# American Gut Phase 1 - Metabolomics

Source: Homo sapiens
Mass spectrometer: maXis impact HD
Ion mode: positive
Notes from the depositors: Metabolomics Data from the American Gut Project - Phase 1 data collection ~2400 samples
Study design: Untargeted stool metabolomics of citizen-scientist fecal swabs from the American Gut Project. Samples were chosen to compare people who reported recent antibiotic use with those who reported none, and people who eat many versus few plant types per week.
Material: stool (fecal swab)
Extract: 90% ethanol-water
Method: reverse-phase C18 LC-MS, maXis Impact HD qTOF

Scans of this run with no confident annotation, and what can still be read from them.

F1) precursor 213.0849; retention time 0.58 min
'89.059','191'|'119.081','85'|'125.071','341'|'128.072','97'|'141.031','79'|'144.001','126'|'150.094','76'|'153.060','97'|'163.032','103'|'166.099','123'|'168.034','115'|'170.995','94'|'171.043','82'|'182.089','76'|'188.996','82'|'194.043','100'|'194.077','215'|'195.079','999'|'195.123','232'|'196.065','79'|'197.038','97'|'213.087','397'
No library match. No confident formula. Low-mass fragments fit 125.071 C6H9N2O+, 119.081 C4H11N2O2+.

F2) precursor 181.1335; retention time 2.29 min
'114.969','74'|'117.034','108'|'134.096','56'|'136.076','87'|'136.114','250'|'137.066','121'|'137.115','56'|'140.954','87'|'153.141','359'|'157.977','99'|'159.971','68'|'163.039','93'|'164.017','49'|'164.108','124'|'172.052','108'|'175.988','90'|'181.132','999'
Tentative composition C10H17N2O+.

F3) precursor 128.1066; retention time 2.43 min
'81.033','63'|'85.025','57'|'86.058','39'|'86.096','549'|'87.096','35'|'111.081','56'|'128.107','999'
Ion C7H14NO+, likely [M+H]+ of C7H13NO; structure open. (p = 0.70)

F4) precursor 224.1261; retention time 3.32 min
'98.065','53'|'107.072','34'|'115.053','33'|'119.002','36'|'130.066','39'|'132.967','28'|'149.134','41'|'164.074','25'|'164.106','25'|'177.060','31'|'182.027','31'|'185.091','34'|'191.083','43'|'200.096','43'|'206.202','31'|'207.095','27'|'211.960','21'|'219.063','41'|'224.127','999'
The ion is C10H19NNaO3+. This ion alone may not settle the call.

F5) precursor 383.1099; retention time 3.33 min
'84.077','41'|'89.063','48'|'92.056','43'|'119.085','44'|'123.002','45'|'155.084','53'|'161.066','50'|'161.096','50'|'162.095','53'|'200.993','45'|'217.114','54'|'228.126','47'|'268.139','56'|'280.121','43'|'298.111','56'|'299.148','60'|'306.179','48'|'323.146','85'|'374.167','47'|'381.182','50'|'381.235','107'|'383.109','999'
Tentative composition C19H20NaO7+. This ion alone may not settle the call.

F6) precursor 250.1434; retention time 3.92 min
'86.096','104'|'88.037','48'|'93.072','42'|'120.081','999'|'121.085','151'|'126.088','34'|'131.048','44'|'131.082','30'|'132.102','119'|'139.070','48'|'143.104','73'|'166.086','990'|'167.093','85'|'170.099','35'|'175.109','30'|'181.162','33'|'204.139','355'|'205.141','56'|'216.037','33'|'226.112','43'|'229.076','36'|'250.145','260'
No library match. No confident formula. Low-mass fragments fit 132.102 C6H14NO2+, 120.081 C8H10N+.

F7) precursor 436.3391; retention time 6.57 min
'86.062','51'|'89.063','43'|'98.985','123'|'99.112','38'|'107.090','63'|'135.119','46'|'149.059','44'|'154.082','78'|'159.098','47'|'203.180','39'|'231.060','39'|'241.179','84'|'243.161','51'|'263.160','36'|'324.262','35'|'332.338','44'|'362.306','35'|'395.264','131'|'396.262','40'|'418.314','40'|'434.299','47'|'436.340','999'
The ion is C24H47NNaO4+. This ion alone may not settle the call.

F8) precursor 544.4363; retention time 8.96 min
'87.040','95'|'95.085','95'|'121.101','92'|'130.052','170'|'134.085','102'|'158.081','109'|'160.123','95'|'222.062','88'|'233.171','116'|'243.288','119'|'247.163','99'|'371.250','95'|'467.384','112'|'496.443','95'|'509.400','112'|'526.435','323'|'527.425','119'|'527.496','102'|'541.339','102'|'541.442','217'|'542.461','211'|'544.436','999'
Tentative composition C34H58NO4+.

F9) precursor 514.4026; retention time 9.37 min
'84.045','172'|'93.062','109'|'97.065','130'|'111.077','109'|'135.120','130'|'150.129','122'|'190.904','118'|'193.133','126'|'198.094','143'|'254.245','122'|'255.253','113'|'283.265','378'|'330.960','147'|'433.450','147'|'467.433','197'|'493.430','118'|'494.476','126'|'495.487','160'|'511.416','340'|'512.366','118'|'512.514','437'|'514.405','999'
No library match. No confident formula. Low-mass fragments fit 97.065 C6H9O+.

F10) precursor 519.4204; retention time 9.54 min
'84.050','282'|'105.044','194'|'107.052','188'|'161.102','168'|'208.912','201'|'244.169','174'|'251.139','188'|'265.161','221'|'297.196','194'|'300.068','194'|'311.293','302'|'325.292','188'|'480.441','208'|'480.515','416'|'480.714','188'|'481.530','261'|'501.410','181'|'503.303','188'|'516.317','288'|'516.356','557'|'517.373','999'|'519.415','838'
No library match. No confident formula. Losses from the precursor: H2O to 501.410. Low-mass fragments fit 105.044 C6H5N2+.

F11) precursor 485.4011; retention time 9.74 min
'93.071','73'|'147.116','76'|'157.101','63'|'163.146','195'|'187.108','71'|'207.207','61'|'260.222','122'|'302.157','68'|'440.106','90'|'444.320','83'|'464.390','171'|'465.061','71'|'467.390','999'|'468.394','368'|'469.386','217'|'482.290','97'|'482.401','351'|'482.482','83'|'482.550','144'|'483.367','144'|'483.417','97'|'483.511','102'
Tentative composition C32H53O3+. A better scan would help confirm this.
